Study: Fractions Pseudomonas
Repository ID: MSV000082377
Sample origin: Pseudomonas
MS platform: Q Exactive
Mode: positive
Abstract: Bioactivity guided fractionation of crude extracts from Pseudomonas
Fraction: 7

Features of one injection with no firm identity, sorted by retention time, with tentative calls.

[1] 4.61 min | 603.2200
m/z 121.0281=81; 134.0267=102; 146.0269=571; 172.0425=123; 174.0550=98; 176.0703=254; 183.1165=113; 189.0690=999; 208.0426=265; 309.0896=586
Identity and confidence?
Not annotated.

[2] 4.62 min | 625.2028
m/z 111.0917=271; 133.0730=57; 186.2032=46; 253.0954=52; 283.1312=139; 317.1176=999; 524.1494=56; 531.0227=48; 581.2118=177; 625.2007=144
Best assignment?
Ranked ion formulas (unconfirmed): C31H33N2O12+ (77% of fragment height). Neutral losses: CO2 to 581.2118. Low-mass fragments fit 111.0917 C6H11N2+.

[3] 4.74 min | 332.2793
m/z 83.0856=151 "C6H11+"; 93.0698=129 "C7H9+"; 95.0855=410 "C7H11+"; 107.0854=284 "C8H11+"; 109.1011=259 "C8H13+"; 121.1011=249 "C9H13+"; 135.1167=999 "C10H15+"; 149.1324=116 "C11H17+"; 153.1273=228 "C10H17O+"; 191.1792=371
Identity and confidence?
Ion C18H38NO4+, likely [M+NH4]+ of C18H34O4; structure open. (p = 0.89).
Chance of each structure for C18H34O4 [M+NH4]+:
- CC(C)CC(C)(C#CC(C)(CC(C)C)OCCO)OCCO, p=0.24
- something else, p=0.76

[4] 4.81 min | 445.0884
m/z 137.0054=256 "C7H5OS+"; 190.0319=59 "C10H8NOS+"; 192.0475=98 "C10H10NOS+"; 206.0269=490 "C10H8NO2S+"; 208.0425=667 "C10H10NO2S+"; 222.0582=999 "C11H12NO2S+"; 367.0567=84 "C19H15N2O2S2+ (C2H6O3 lost)"; 395.0513=71 "C20H15N2O3S2+ (CH6O2 lost)"; 413.0619=111 "C20H17N2O4S2+ (CH4O lost)"
Annotation?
Tentative composition C21H21N2O5S2+. (p = 0.84)

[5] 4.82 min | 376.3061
m/z 83.0856=136 "C6H11+"; 89.0597=212; 95.0855=253 "C7H11+"; 107.0854=250 "C8H11+"; 109.1011=182 "C8H13+"; 121.1011=216 "C9H13+"; 135.1167=999 "C10H15+"; 151.0964=380 "C6H15O4+"; 153.1273=136 "C10H17O+"; 191.1792=308 "C14H23+"
Best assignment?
Ion C20H42NO5+, likely [M+NH4]+ of C20H38O5; structure open. (p = 0.89)

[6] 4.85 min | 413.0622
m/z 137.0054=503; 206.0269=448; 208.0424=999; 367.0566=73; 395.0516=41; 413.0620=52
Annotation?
Reads as iron adduct ion (FeC12H23NO11+). (p = 0.50)

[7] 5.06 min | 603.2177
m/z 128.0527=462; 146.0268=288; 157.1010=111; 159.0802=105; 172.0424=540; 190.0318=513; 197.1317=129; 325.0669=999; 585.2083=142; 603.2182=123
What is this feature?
Neutral losses: H2O to 585.2083. Low-mass fragments fit 157.1010 C12H13+.

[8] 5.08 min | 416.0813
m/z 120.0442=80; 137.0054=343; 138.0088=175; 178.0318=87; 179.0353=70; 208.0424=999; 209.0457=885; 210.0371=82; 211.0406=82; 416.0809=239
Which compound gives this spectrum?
Tentative composition C20H19N2O4S2+. The selected precursor is its M+1 isotope peak. (p = 0.68)

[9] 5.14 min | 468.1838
m/z 137.0054=298 "C7H5OS+"; 141.0696=404 "C11H9+"; 178.0319=533 "C9H8NOS+"; 183.1167=604 "C14H15+"; 206.0270=370 "C10H8NO2S+"; 207.1166=503 "C16H15+"; 208.0424=999 "C10H10NO2S+"; 225.1272=926 "C16H17O+"; 243.1379=380 "C16H19O2+"; 468.1832=554 "C26H30NO5S+ precursor"
Which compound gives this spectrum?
Ion C26H30NO5S+, likely [M+H]+ of C26H29NO5S; structure open. (p = 0.87)

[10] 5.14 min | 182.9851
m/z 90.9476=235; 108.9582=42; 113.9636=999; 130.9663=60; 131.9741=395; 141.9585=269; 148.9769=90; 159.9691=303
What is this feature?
Reads as inorganic or metal-containing ion. (p = 0.80)

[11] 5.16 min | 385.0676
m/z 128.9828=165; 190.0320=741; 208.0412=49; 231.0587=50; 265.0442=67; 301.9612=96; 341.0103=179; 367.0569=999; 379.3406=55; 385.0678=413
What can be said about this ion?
Ranked ion formulas (unconfirmed): C16H18FN2O4S2+ (64% of fragment height); C19H17N2O3S2+ (59% of fragment height). Neutral losses: H2O to 367.0569.

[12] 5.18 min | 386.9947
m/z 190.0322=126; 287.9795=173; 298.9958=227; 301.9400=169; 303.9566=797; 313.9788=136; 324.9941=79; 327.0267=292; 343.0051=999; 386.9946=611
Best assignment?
Ranked ion formulas (unconfirmed): C13H11N2O8S2+ (85% of fragment height). The first would be C13H10N2O8S2 as [M+H]+. Under C13H11N2O8S2+: assigned ions: 343.0051 C12H11N2O6S2+, 327.0267 C12H11N2O7S+, 324.9941 C12H9N2O5S2+, 313.9788 C11H8NO6S2+, 303.9566 C9H6NO7S2+, 298.9958 C10H7N2O7S+, 287.9795 C9H6NO8S+, 190.0322 C10H8NOS+. Neutral losses: CO2 to 343.0051.

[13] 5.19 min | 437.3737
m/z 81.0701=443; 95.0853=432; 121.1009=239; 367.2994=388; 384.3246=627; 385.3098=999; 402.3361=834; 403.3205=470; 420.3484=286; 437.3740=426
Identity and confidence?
Ranked ion formulas (unconfirmed): C26H49N2O3+ (75% of fragment height). The first would be C26H48N2O3 as [M+H]+. Under C26H49N2O3+: fragments: 420.3484 C26H46NO3+, 402.3361 C26H44NO2+, 384.3246 C26H42NO+, 121.1009 C9H13+, 95.0853 C7H11+, 81.0701 C6H9+. Neutral losses: NH3 to 420.3484, H2O + NH3 to 402.3361.

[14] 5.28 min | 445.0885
m/z 101.0055=70 "C4H5OS+"; 120.0443=131 "C7H6NO+"; 137.0055=48 "C7H5OS+"; 178.0319=78 "C9H8NOS+"; 190.0318=149 "C10H8NOS+"; 192.0476=82 "C10H10NOS+"; 208.0425=541 "C10H10NO2S+"; 220.0425=162 "C11H10NO2S+"; 238.0530=999 "C11H12NO3S+"; 445.0881=246 "C21H21N2O5S2+ precursor"
What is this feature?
Tentative composition C21H21N2O5S2+. A better scan would help confirm this. (p = 0.83)

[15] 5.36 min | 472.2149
m/z 105.0698=935 "C8H9+"; 113.0596=397 "C6H9O2+"; 143.0855=190 "C11H11+"; 145.1010=999 "C11H13+"; 169.1010=261 "C13H13+"; 187.1116=546 "C13H15O+"; 205.1222=275 "C13H17O2+"; 208.0425=591 "C10H10NO2S+"; 211.1480=499 "C16H19+"; 229.1586=811 "C16H21O+"
What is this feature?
Tentative composition C26H34NO5S+. (p = 0.52)

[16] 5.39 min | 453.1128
m/z 129.0697=23 "C10H9+"; 143.0852=10 "C11H11+"; 157.1011=9 "C12H13+"; 250.0060=25; 276.9926=184 "C13H7Cl2N2O+"; 350.0364=14; 351.0446=46 "C20H13Cl2N2+"; 407.1078=30 "C24H21Cl2N2+ (CH2O2 lost)"; 435.1022=198 "C25H21Cl2N2O+ (H2O lost)"; 453.1126=999 "C25H23Cl2N2O2+ precursor"
Annotation?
Tentative composition C25H23Cl2N2O2+. This ion alone may not settle the call. (p = 0.70)

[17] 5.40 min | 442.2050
m/z 85.0648=253 "C5H9O+"; 120.0442=124 "C7H6NO+"; 143.0854=266 "C11H11+"; 145.1010=773 "C11H13+"; 157.1011=602 "C12H13+"; 163.1116=216 "C11H15O+"; 175.1116=653 "C12H15O+"; 199.1478=999 "C15H19+"; 208.0424=739 "C10H10NO2S+"; 217.1586=306 "C15H21O+"
Identity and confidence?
Tentative composition C25H32NO4S+. This ion alone may not settle the call. (p = 0.63)

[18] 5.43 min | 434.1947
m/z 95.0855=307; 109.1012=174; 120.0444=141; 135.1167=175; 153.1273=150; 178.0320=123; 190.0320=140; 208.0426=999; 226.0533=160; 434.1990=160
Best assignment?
Ranked ion formulas (unconfirmed): C18H32N3O7S+ (94% of fragment height). Low-mass fragments fit 153.1273 C10H17O+, 135.1167 C10H15+, 109.1012 C8H13+, 95.0855 C7H11+.

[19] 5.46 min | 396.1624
m/z 89.0597=57; 100.0216=83 "C4H6NS+"; 120.0443=96 "C7H6NO+"; 190.0325=595 "C10H8NOS+"; 201.0912=73 "C13H13O2+"; 208.0432=72 "C10H10NO2S+"; 244.1469=202 "C16H20O2+•"; 368.0388=78; 379.0573=70; 396.1622=999 "C23H26NO3S+ precursor"
Identity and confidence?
Tentative composition C23H26NO3S+. (p = 0.71)

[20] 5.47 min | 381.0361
m/z 89.0596=64; 114.9670=87 "C4H3S2+"; 234.0040=999 "C11H8NOS2+"; 261.9987=214 "C12H8NO2S2+"; 381.0359=705 "C19H13N2O3S2+ precursor"
Which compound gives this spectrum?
Tentative composition C19H13N2O3S2+. (p = 0.67)

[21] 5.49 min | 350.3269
m/z 85.1012=336 "C6H13+"; 89.0597=691; 107.0701=48 "C4H11O3+"; 133.0858=191; 151.0964=999 "C6H15O4+"; 333.3007=167 "C19H41O4+ (NH3 lost)"
Best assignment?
[M+NH4]+ of C19H40O4; a weak lead is 2-[2-(2-tridecoxyethoxy)ethoxy]ethanol, CCCCCCCCCCCCCOCCOCCOCCO or something close to it. Class: Organooxygen compounds. (p = 0.57).
Chance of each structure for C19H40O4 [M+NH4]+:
- 2-[2-(2-tridecoxyethoxy)ethoxy]ethanol, CCCCCCCCCCCCCOCCOCCOCCO, p=0.57
- something else, p=0.43

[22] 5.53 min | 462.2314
m/z 120.0443=101 "C7H6NO+"; 153.0909=72 "C9H13O2+"; 178.0324=79 "C9H8NOS+"; 190.0319=999 "C10H8NOS+"; 208.0426=535 "C10H10NO2S+"; 237.1849=88 "C15H25O2+"; 444.2198=545 "C25H34NO4S+ (H2O lost)"; 462.2320=56 "C25H36NO5S+ precursor"
What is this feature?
Ion C25H36NO5S+, likely [M+H]+ of C25H35NO5S; structure open. (p = 0.80)

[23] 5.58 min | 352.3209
m/z 81.0700=663 "C6H9+"; 83.0856=245 "C6H11+"; 95.0855=723 "C7H11+"; 97.1011=186 "C7H13+"; 109.1012=366 "C8H13+"; 121.1011=189 "C9H13+"; 123.1168=236 "C9H15+"; 317.2832=262 "C22H37O+ (H2O + NH3 lost)"; 335.2941=999 "C22H39O2+ (NH3 lost)"; 352.3205=195 "C22H42NO2+ precursor"
Identity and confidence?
Ion C22H42NO2+, likely [M+NH4]+ of C22H38O2; structure open. (p = 0.77)

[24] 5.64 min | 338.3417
m/z 81.0700=258 "C6H9+"; 83.0856=398 "C6H11+"; 95.0854=284 "C7H11+"; 97.1010=382 "C7H13+"; 126.0366=342; 127.0402=212; 135.1166=215 "C10H15+"; 303.3026=164; 321.3146=307 "C22H41O+ (NH3 lost)"; 338.3410=999 "C22H44NO+ precursor"
Identity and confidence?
A weak lead: FA 22:1 amide, C22H43NO, [M+H]+. (p = 0.55)

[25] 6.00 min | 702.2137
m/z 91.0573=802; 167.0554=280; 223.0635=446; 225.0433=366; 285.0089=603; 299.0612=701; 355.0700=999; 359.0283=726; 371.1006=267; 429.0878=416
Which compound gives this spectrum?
Reads as siloxane background ion. (p = 0.95)

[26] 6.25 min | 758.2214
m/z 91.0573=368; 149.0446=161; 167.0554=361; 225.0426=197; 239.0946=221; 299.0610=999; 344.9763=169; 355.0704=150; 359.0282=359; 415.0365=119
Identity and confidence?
Reads as siloxane background ion. (p = 0.95)

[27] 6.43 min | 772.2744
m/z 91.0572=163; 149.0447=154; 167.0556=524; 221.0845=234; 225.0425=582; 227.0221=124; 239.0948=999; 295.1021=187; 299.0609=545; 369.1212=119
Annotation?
Reads as siloxane background ion. (p = 0.95)

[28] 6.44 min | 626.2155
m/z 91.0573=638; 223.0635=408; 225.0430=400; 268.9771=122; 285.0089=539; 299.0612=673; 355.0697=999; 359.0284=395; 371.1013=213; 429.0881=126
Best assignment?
Reads as siloxane background ion. (p = 0.95)

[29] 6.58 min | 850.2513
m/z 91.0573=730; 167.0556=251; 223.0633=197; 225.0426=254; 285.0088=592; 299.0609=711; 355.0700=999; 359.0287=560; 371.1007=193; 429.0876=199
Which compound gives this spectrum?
Reads as siloxane background ion. (p = 0.95)

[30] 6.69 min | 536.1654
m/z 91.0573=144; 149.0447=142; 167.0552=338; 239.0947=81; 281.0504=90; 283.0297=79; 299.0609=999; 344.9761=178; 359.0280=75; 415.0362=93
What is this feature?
Reads as siloxane background ion. (p = 0.95)

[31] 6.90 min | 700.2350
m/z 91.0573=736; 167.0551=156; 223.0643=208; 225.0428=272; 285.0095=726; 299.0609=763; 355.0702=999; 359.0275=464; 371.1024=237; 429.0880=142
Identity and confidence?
Reads as siloxane background ion. (p = 0.95)

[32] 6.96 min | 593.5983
m/z 309.3254=317 "C20H41N2+"; 310.3096=999 "C20H40NO+"; 327.3362=177 "C20H43N2O+"; 593.5972=47 "C38H77N2O2+ precursor"
Which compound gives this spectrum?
[M+H]+ of C38H76N2O2; probably CCCCCCCCCCCCCCCCCC(=O)NCCNC(=O)CCCCCCCCCCCCCCCCC or a near isomer. Class: Fatty Acyls. (p = 0.75).
Chance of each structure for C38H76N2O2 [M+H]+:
- CCCCCCCCCCCCCCCCCC(=O)NCCNC(=O)CCCCCCCCCCCCCCCCC, p=0.75
- something else, p=0.25

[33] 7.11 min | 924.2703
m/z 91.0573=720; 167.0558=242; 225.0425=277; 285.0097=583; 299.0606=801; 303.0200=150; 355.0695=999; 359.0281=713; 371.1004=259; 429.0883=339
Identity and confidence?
Reads as siloxane background ion. (p = 0.95)

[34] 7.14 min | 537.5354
m/z 254.2473=117 "C16H32NO+"; 281.2946=250 "C18H37N2+"; 282.2786=999 "C18H36NO+"; 299.3051=184 "C18H39N2O+"; 310.3094=95 "C20H40NO+"; 537.5329=65 "C34H69N2O2+ precursor"
Which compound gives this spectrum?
[M+H]+ of C34H68N2O2; a weak lead is N-[2-(hexadecanoylamino)ethyl]hexadecanamide, CCCCCCCCCCCCCCCC(=O)NCCNC(=O)CCCCCCCCCCCCCCC or something close to it. Class: Fatty Acyls. (p = 0.57).
Chance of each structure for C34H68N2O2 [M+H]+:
- N-[2-(hexadecanoylamino)ethyl]hexadecanamide, CCCCCCCCCCCCCCCC(=O)NCCNC(=O)CCCCCCCCCCCCCCC, p=0.57
- CCCCCCCCCCCCCCCCCC(=O)NCCNC(=O)CCCCCCCCCCCCC (in silico), p=0.04
- something else, p=0.39
